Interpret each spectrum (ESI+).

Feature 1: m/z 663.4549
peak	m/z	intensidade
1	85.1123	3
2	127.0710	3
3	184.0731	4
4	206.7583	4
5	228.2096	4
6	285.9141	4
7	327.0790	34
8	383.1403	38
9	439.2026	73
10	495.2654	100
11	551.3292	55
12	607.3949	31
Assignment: Likely Tris(2,4-di-tert-butylphenyl)phosphate, CC(C)(C)c1ccc(OP(=O)(Oc2ccc(C(C)(C)C)cc2C(C)(C)C)Oc2ccc(C(C)(C)C)cc2C(C)(C)C)c(C(C)(C)C)c1 (C42H63O4P, [M+H]+). Likely class: Organic phosphoric acids and derivatives. (p = 0.76). Retention time: 330 s.
Annotated peaks: 383.1403 C22H24O4P+ | 439.2026 C26H32O4P+ | 495.2654 C30H40O4P+ | 551.3292 C34H48O4P+
Candidates for C42H63O4P [M+H]+, with the chance of each: Tris(2,4-di-tert-butylphenyl)phosphate, CC(C)(C)c1ccc(OP(=O)(Oc2ccc(C(C)(C)C)cc2C(C)(C)C)Oc2ccc(C(C)(C)C)cc2C(C)(C)C)c(C(C)(C)C)c1, p=0.76 | tris(3,5-ditert-butylphenyl) phosphate, CC(C)(C)c1cc(OP(=O)(Oc2cc(C(C)(C)C)cc(C(C)(C)C)c2)Oc2cc(C(C)(C)C)cc(C(C)(C)C)c2)cc(C(C)(C)C)c1, p=0.04 | not listed, p=0.20

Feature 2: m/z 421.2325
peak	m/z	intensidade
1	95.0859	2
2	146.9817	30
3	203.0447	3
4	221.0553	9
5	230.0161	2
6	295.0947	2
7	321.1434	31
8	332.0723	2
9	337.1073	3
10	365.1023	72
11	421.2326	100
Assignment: Ion formula C18H39NaO7P+; adduct and structure open. Retention time: 316 s.

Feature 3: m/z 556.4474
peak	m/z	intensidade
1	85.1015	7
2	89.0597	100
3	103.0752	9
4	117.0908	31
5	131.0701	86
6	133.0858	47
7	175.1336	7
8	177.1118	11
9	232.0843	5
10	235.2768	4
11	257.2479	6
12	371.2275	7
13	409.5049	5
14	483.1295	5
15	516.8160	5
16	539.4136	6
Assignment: Small ions: 89.0597 C4H9O2+, 85.1015 C6H13+. Retention time: 327 s.

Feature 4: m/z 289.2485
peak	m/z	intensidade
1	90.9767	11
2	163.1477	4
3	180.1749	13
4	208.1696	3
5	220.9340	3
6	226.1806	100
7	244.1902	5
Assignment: Best ion formula, uncertain: C15H33N2O3+. (p = 0.50). Retention time: 223 s.
Annotated peaks: 180.1749 C12H22N+ | 226.1806 C13H24NO2+ loss of C2H9NO | 244.1902 C13H26NO3+ loss of C2H7N

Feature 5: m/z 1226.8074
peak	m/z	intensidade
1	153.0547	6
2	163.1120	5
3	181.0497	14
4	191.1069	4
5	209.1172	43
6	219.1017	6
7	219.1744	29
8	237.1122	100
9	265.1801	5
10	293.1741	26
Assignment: Small ions: 163.1120 C11H15O+, 153.0547 C8H9O3+. Retention time: 388 s.

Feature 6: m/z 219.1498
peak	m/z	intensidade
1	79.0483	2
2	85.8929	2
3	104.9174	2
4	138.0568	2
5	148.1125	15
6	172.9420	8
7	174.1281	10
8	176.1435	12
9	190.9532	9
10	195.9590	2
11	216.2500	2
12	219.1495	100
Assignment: Best ion formula, uncertain: C13H19N2O+. This spectrum alone may not be enough to confirm it. (p = 0.52). Retention time: 72 s.
Annotated peaks: 148.1125 C10H14N+ loss of C3H5NO | 174.1281 C12H16N+ loss of CH3NO | 176.1435 C12H18N+ loss of HNCO | 219.1495 precursor

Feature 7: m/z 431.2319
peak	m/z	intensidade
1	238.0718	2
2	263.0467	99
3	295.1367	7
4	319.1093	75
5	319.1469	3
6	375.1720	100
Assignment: Formula candidates: C27H31N2O3+ (score 0.20, explains 96%). Retention time: 333 s.

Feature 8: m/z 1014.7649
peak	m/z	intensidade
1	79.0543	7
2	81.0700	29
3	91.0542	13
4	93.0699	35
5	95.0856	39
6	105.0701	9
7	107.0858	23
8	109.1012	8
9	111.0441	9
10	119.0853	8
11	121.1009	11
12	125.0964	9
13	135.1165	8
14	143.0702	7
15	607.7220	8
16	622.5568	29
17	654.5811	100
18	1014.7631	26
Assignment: Small ions: 135.1165 C10H15+, 125.0964 C8H13O+, 121.1009 C9H13+, 119.0853 C9H11+, 109.1012 C8H13+, 107.0858 C8H11+, 105.0701 C8H9+, 95.0856 C7H11+, 93.0699 C7H9+, 91.0542 C7H7+, 81.0700 C6H9+, 79.0543 C6H7+. Retention time: 329 s.

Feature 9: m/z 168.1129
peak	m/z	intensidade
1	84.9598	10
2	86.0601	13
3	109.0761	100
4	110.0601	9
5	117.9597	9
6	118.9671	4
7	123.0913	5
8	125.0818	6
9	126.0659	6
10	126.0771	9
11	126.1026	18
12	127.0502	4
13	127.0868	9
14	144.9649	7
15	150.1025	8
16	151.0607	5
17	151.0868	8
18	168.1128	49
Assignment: C8H14N3O+; most likely C8H13N3O as [M+H]+. No structure assigned. (p = 0.70). Retention time: 464 s.
Annotated peaks: 86.0601 C4H8NO+ loss of C4H6N2 | 109.0761 C6H9N2+ loss of C2H5NO | 110.0601 C6H8NO+ loss of C2H6N2 | 123.0913 C7H11N2+ loss of CH3NO | 126.0659 C5H8N3O+ loss of C3H6 | 126.1026 C6H12N3+ loss of C2H2O | 127.0868 C6H11N2O+ loss of C2H3N | 150.1025 C8H12N3+ loss of H2O | 151.0868 C8H11N2O+ loss of NH3 | 168.1128 precursor

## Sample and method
Species: Cucumis melo
Instrument: Q Exactive
Treatment: uninoculated control
Material: root
Project: bacterized plants
MassIVE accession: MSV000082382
